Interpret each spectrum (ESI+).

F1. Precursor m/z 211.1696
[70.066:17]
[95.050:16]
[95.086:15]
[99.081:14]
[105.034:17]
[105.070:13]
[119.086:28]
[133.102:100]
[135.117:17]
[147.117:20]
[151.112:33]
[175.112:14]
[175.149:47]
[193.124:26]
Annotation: Losses from the precursor: 2 H2O to 175.149. Low-mass fragments fit 135.117 C10H15+, 99.081 C6H11O+, 95.086 C7H11+, 95.050 C6H7O+. No confident formula. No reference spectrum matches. Elutes at 599 s.

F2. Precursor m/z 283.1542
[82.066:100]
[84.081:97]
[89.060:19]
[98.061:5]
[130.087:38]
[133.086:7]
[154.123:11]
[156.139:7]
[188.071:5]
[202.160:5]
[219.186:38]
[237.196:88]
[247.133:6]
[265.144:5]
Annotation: Low-mass fragments fit 98.061 C5H8NO+, 89.060 C4H9O2+, 84.081 C5H10N+, 82.066 C5H8N+. Possible markers: 89.060 (polyethylene glycol unit), 84.081 (lysine or pipecolate immonium). No confident formula. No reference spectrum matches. Elutes at 597 s.

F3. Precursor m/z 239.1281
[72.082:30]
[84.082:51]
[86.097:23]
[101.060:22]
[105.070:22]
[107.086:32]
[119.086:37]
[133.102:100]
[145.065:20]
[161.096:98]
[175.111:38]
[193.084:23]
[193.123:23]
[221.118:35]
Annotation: Losses from the precursor: H2O to 221.118, CH2O2 to 193.123, CH2O2 + H2O to 175.111, C5H8O4 to 107.086. Low-mass fragments fit 133.102 C10H13+, 119.086 C9H11+, 107.086 C8H11+, 105.070 C8H9+, 101.060 C5H9O2+, 86.097 C5H12N+, 84.082 C5H10N+, 72.082 C4H10N+. Possible markers: 86.097 (leucine or isoleucine immonium), 84.082 (lysine or pipecolate immonium). No confident formula. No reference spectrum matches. Elutes at 599 s.

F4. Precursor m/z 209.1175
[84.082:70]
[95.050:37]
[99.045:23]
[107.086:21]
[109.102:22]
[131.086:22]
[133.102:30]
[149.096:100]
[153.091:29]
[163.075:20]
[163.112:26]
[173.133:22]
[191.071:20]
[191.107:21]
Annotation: Losses from the precursor: H2O to 191.107, CH2O2 to 163.112, C2H6O to 163.075, C2H4O2 to 149.096. Low-mass fragments fit 133.102 C10H13+, 131.086 C10H11+, 109.102 C8H13+, 107.086 C8H11+, 99.045 C5H7O2+, 95.050 C6H7O+, 84.082 C5H10N+. Possible markers: 84.082 (lysine or pipecolate immonium). No confident formula. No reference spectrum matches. Elutes at 592 s.

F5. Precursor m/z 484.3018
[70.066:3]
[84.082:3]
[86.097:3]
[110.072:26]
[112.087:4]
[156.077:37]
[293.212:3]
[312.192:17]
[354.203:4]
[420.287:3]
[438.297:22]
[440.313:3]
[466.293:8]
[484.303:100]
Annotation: Best ion formula, uncertain: C24H42N3O7+. Another ion of the same compound would help confirm this. Elutes at 609 s.
Annotated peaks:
- 70.066: C4H8N+
- 84.082: C5H10N+
- 86.097: C5H12N+
- 110.072: C5H8N3+
- 112.087: C5H10N3+
- 156.077: C6H10N3O2+
- 293.212: C18H29O3+
- 312.192: C15H26N3O4+
- 354.203: C17H28N3O5+
- 420.287: C23H38N3O4+ (CH2O2 + H2O lost)
- 438.297: C23H40N3O5+ (CH2O2 lost)
- 440.313: C23H42N3O5+ (CO2 lost)
- 466.293: C24H40N3O6+ (H2O lost)
- 484.303: precursor

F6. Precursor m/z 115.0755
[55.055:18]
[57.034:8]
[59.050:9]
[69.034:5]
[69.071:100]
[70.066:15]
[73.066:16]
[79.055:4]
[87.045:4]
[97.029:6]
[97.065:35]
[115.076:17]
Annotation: Losses from the precursor: H2O to 97.065, C2H2O to 73.066, CH2O2 to 69.071, C2H4O2 to 55.055. Low-mass fragments fit 97.065 C6H9O+, 73.066 C4H9O+, 70.066 C4H8N+, 69.071 C5H9+, 59.050 C3H7O+, 57.034 C3H5O+, 55.055 C4H7+. Possible markers: 70.066 (proline immonium). No confident formula. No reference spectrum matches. Elutes at 595 s.

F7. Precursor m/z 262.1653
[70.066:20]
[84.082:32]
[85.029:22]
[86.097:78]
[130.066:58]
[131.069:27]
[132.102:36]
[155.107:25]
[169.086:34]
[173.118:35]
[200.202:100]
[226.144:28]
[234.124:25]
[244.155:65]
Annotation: Best ion formula, uncertain: C12H24NO5+. Elutes at 600 s.
Annotated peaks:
- 70.066: C4H8N+
- 84.082: C5H10N+
- 85.029: C4H5O2+
- 86.097: C5H12N+
- 130.066: C9H8N+
- 132.102: C6H14NO2+
- 155.107: C9H15O2+
- 169.086: C9H13O3+ (C3H11NO2 lost)
- 173.118: C9H17O3+ (C3H7NO2 lost)
- 226.144: C12H20NO3+ (2 H2O lost)
- 244.155: C12H22NO4+ (H2O lost)

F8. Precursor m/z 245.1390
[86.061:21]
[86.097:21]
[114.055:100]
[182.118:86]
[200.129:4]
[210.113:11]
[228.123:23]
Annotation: Low-mass fragments fit 86.097 C5H12N+, 86.061 C4H8NO+. Possible markers: 86.097 (leucine or isoleucine immonium). No confident formula. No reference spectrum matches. Elutes at 592 s.

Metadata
Species: Mus musculus
Mass spectrometer: Q-Exactive
Study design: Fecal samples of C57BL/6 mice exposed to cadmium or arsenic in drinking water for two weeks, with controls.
Method: nanoLC Q-Exactive positive DDA
Time: 2 weeks exposure
Medium: drinking water
Strain: C57BL/6
Material: feces
Data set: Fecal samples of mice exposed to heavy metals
